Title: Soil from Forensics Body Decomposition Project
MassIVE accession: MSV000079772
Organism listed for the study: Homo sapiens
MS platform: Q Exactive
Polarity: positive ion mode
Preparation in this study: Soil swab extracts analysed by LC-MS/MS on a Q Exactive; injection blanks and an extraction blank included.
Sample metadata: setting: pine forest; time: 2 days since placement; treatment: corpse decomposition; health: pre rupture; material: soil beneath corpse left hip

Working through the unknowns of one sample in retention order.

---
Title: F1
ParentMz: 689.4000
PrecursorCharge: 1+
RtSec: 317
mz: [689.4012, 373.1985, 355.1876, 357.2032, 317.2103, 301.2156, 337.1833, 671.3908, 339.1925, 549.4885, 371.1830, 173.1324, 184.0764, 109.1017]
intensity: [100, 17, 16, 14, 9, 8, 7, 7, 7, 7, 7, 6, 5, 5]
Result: Precursor loses H2O to 671.3908. Small ions: 173.1324 C13H17+, 109.1017 C8H13+. Ranked ion formulas (unconfirmed): C37H57N2O10+ (score 0.21, explains 91%).

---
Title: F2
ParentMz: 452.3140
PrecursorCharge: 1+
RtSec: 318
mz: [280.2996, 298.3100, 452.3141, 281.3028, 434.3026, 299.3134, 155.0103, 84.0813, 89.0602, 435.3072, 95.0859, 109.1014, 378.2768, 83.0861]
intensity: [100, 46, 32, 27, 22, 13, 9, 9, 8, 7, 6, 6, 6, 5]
ann: ["C19H38N+", "C19H40NO+", "precursor", null, "C22H45NO5P+", null, "C3H8O5P+", "C5H10N+", null, null, "C7H11+", "C8H13+", "C19H41NO4P+", "C6H11+"]
Result: Tentatively the lipid LPE O-17:1 (C22H46NO6P, [M+H]+).

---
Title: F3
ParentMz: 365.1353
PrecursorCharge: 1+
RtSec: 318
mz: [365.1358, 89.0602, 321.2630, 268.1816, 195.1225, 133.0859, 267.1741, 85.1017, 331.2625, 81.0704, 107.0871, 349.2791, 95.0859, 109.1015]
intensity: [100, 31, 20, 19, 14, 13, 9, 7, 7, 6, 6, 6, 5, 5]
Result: Ion formula probably C20H22NaO5+.

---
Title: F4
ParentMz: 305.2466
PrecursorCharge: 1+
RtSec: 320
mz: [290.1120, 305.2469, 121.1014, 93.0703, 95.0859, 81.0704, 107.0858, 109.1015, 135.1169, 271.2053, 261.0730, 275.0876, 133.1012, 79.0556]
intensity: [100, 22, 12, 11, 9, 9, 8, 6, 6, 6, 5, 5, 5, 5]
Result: Composition C20H33O2+; not identified further. Some main peaks are unassigned, so the spectrum may be mixed.

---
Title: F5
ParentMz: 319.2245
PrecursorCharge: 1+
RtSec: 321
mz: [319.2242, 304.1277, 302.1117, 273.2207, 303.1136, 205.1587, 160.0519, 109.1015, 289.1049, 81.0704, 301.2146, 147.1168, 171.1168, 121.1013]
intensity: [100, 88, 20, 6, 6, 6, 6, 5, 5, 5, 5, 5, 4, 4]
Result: Small ions: 109.1015 C8H13+, 81.0704 C6H9+.

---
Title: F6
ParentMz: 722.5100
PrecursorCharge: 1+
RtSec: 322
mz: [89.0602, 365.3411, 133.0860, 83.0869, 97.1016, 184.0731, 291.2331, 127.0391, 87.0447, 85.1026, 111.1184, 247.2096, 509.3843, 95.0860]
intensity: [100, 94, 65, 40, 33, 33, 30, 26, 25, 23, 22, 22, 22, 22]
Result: Small ions: 97.1016 C7H13+, 95.0860 C7H11+, 89.0602 C4H9O2+, 87.0447 C4H7O2+. Often a marker: 89.0602 (polyethylene glycol unit); isomers are possible.

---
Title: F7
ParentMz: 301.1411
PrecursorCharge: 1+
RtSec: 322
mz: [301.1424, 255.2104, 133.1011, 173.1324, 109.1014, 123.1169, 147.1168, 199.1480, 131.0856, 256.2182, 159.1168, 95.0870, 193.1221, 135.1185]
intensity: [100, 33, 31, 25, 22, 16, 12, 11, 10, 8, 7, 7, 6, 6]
ann: ["precursor", null, "C10H13+", "C13H17+", "C8H13+", "C9H15+", "C11H15+", "C15H19+", "C10H11+", null, "C12H15+", null, "C12H17O2+", null]
Result: Likely formula C16H22O4 ([M+Na]+, ion C16H22NaO4+).
Structure candidates for C16H22O4 [M+Na]+, most likely first: Dibutyl phthalate, CCCCOC(=O)c1ccccc1C(=O)OCCCC, p=22%; Diisobutyl phthalate, CC(C)COC(=O)c1ccccc1C(=O)OCC(C)C, p=8%; Dibutyl terephthalate, CCCCOC(=O)c1ccc(C(=O)OCCCC)cc1, p=6%; other, p=64%

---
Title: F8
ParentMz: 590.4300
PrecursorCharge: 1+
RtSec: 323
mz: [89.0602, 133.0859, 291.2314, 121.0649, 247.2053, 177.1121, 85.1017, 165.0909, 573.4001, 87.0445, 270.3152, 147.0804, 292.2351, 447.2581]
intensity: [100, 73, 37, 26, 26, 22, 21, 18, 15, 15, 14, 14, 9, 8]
ann: [null, null, "C19H31O2+", "C8H9O+", "C17H27O+", null, "C6H13+", "C10H13O2+", "C31H57O9+", "C4H7O2+", "C18H40N+", "C10H11O+", null, "C22H39O9+"]
Result: [M+NH4]+ of C31H56O9; a weak lead is CCCCCCCCCc1ccc(OCCOCCOCCOCCOCCOCCOCCOCCO)cc1 or something close to it.
Structure candidates for C31H56O9 [M+NH4]+, most likely first: CCCCCCCCCc1ccc(OCCOCCOCCOCCOCCOCCOCCOCCO)cc1, p=30%; CCCCCCC(C)(C)c1ccc(OCCOCCOCCOCCOCCOCCOCCOCCO)cc1, p=20%; other, p=50%

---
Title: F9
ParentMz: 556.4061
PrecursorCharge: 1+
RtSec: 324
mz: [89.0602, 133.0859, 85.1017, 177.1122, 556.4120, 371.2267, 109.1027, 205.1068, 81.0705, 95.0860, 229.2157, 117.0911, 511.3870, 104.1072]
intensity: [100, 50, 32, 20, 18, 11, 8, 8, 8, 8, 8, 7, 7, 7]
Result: Small ions: 104.1072 C5H14NO+, 95.0860 C7H11+, 89.0602 C4H9O2+, 85.1017 C6H13+, 81.0705 C6H9+. Often a marker: 89.0602 (polyethylene glycol unit); isomers are possible. Ranked ion formulas (unconfirmed): C27H58NO10+ (score 0.34, explains 75%).

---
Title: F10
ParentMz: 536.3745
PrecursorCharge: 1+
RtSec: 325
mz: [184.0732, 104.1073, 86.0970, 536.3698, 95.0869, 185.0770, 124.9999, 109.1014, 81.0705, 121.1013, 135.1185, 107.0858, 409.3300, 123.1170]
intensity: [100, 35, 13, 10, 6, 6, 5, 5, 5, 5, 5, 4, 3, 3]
ann: ["C5H15NO4P+", "C5H14NO+", "C5H12N+", "precursor", null, null, "C2H6O4P+", "C8H13+", "C6H9+", null, null, null, null, null]
Result: Tentatively the lipid LPC 19:1 (C27H54NO7P, [M+H]+).

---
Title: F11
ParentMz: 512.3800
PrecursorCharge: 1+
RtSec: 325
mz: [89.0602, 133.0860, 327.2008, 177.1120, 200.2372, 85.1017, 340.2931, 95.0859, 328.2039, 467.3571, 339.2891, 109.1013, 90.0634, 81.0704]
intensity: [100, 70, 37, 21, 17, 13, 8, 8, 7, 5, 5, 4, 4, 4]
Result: Small ions: 95.0859 C7H11+, 89.0602 C4H9O2+, 85.1017 C6H13+. Often a marker: 89.0602 (polyethylene glycol unit); isomers are possible. Ranked ion formulas (unconfirmed): C25H54NO9+ (score 0.47, explains 83%).

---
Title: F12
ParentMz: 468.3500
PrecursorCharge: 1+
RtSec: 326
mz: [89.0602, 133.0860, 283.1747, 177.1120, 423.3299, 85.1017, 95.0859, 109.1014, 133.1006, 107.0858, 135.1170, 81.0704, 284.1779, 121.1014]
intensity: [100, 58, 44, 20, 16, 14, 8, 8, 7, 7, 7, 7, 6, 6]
ann: ["C4H9O2+", "C6H13O3+", "C12H27O7+", "C8H17O4+", "C22H47O7+", "C6H13+", "C7H11+", "C8H13+", "C10H13+", "C8H11+", "C10H15+", "C6H9+", null, null]
Result: Likely formula C23H46O8 ([M+NH4]+, ion C23H50NO8+).

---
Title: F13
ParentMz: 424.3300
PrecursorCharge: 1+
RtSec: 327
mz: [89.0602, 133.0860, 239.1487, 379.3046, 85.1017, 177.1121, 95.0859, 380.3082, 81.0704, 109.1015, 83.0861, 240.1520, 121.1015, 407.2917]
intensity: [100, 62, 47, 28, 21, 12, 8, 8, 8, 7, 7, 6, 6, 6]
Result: Small ions: 109.1015 C8H13+, 95.0859 C7H11+, 89.0602 C4H9O2+, 85.1017 C6H13+, 83.0861 C6H11+, 81.0704 C6H9+. Often a marker: 89.0602 (polyethylene glycol unit); isomers are possible.

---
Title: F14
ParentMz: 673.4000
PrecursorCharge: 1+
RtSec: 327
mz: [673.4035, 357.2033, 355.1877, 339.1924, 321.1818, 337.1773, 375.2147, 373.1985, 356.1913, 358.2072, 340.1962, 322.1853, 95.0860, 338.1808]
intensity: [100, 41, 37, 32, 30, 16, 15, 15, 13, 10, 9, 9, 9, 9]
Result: Ion formula probably C40H56NaO7+. The selected precursor is its M+2 isotope peak.

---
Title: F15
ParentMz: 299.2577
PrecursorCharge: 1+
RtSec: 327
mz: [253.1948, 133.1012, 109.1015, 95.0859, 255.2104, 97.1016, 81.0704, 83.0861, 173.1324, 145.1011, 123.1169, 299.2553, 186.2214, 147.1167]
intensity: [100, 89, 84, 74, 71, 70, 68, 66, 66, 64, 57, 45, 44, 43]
ann: [null, "C10H13+", "C8H13+", "C7H11+", null, "C7H13+", "C6H9+", "C6H11+", null, "C11H13+", "C9H15+", "precursor", null, "C11H15+"]
Result: Composition C18H35O3+; not identified further.

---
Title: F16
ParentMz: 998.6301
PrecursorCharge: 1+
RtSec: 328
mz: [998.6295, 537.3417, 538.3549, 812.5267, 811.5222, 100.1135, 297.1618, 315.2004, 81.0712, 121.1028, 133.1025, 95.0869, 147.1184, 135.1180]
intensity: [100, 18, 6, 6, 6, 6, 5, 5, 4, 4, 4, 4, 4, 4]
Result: Small ions: 135.1180 C10H15+.

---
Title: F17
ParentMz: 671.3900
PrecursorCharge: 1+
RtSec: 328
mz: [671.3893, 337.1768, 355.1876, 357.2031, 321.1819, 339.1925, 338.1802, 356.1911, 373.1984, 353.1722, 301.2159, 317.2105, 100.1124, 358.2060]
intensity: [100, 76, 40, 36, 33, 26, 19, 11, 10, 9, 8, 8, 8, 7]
ann: ["precursor", "C20H26NaO3+", "C20H28NaO4+", "C20H30NaO4+", "C20H26NaO2+", "C20H28NaO3+", null, null, "C20H30NaO5+", "C20H26NaO4+", null, null, null, null]
Result: Likely formula C40H56O7 ([M+Na]+, ion C40H56NaO7+).

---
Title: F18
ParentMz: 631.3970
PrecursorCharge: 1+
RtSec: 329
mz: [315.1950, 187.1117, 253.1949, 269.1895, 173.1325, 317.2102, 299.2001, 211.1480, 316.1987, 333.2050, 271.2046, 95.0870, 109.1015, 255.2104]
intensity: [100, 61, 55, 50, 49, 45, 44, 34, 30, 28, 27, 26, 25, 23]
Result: Small ions: 173.1325 C13H17+, 109.1015 C8H13+.

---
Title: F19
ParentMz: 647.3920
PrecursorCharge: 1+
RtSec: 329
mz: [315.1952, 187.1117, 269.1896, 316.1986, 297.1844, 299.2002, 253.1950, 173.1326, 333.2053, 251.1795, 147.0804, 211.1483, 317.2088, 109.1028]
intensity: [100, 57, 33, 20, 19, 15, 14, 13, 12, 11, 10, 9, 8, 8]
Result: Small ions: 173.1326 C13H17+.

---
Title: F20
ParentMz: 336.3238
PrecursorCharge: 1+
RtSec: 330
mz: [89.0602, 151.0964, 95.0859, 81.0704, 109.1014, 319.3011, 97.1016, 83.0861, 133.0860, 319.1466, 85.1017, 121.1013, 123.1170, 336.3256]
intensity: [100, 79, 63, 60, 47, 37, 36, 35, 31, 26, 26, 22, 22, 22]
ann: [null, null, "C7H11+", "C6H9+", "C8H13+", "C22H39O+", "C7H13+", "C6H11+", null, null, "C6H13+", null, "C9H15+", "precursor"]
Result: Ion formula probably C22H42NO+. This scan alone may not settle the call.

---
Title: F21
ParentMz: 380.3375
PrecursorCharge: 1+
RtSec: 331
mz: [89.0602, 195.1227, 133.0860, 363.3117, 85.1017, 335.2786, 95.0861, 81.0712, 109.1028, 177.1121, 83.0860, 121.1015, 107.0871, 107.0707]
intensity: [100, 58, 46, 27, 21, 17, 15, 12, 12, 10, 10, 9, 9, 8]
ann: [null, "C8H19O5+", null, "C20H43O5+", "C6H13+", "C18H39O5+", "C7H11+", null, null, null, "C6H11+", null, null, "C4H11O3+"]
Result: Likely 3,6,9,12-Tetraoxatetracosan-1-ol, CCCCCCCCCCCCOCCOCCOCCOCCO or a close isomer (C20H42O5, [M+NH4]+). Likely class: Organooxygen compounds.
Structure candidates for C20H42O5 [M+NH4]+, most likely first: 3,6,9,12-Tetraoxatetracosan-1-ol, CCCCCCCCCCCCOCCOCCOCCOCCO, p=78%; 2-[2-[2-[2-(3-methylundecoxy)ethoxy]ethoxy]ethoxy]ethanol, CCCCCCCCC(C)CCOCCOCCOCCOCCO, p=6%; other, p=16%

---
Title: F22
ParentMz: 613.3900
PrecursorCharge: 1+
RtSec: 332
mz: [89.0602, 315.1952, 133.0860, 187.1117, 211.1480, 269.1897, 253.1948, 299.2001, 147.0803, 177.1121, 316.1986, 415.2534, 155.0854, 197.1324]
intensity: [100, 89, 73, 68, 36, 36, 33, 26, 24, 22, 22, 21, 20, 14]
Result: Small ions: 155.0854 C12H11+, 89.0602 C4H9O2+. Often a marker: 89.0602 (polyethylene glycol unit); isomers are possible.

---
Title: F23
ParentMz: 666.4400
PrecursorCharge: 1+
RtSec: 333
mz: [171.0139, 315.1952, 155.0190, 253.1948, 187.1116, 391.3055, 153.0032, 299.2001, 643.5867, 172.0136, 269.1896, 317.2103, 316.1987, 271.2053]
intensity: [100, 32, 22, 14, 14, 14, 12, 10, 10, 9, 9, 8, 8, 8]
ann: [null, "C20H27O3+", "C3H7O7+", "C19H25+", "C13H15O+", "C21H43O6+", "C3H5O7+", "C20H27O2+", null, null, "C19H25O+", "C20H29O3+", null, "C19H27O+"]
Result: Ion formula probably C40H60NO7+. Another ion of the same compound would help confirm this.

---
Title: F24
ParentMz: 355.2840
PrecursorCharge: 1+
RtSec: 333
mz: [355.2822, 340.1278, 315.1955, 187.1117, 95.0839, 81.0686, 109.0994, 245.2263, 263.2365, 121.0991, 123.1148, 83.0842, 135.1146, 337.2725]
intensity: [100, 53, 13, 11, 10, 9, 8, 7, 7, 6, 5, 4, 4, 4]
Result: Composition C21H39O4+; not identified further. This scan alone may not settle the call.

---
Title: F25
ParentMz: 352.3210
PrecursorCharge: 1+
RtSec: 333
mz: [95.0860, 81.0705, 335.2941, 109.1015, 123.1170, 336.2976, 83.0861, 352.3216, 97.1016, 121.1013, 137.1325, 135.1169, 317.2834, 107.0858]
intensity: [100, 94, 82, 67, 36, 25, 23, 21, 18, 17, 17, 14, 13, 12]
ann: ["C7H11+", "C6H9+", "C22H39O2+", "C8H13+", "C9H15+", null, "C6H11+", "precursor", "C7H13+", null, "C10H17+", "C10H15+", "C22H37O+", "C8H11+"]
Result: Tentatively the lipid FA 22:3 (C22H38O2, [M+NH4]+).

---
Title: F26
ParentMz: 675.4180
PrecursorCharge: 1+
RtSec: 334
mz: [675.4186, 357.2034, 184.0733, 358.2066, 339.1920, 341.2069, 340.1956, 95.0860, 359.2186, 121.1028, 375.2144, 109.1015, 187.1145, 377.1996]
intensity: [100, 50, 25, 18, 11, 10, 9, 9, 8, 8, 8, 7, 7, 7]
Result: Small ions: 109.1015 C8H13+, 95.0860 C7H11+.

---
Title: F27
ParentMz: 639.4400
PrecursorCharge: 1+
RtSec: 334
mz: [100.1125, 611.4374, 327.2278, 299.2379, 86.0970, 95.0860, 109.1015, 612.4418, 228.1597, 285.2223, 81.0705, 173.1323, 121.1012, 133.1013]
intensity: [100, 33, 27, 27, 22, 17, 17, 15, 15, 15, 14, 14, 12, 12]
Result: Small ions: 173.1323 C13H17+, 133.1013 C10H13+, 109.1015 C8H13+, 100.1125 C6H14N+, 95.0860 C7H11+, 86.0970 C5H12N+, 81.0705 C6H9+. Often a marker: 86.0970 (leucine or isoleucine immonium); isomers are possible.

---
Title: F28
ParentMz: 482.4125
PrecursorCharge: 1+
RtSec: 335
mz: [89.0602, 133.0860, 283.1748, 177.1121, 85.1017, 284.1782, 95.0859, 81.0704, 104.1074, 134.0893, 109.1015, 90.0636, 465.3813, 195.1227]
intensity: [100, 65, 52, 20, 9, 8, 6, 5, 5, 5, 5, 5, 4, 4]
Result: Small ions: 95.0859 C7H11+, 89.0602 C4H9O2+, 85.1017 C6H13+, 81.0704 C6H9+. Often a marker: 89.0602 (polyethylene glycol unit); isomers are possible.

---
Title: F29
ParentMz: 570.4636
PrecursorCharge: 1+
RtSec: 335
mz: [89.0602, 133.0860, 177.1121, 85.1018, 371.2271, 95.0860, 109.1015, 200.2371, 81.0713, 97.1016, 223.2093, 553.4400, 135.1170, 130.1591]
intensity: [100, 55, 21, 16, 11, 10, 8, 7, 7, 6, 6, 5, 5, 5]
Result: Small ions: 135.1170 C10H15+, 130.1591 C8H20N+, 109.1015 C8H13+, 97.1016 C7H13+, 95.0860 C7H11+, 89.0602 C4H9O2+, 85.1018 C6H13+. Often a marker: 89.0602 (polyethylene glycol unit); isomers are possible.
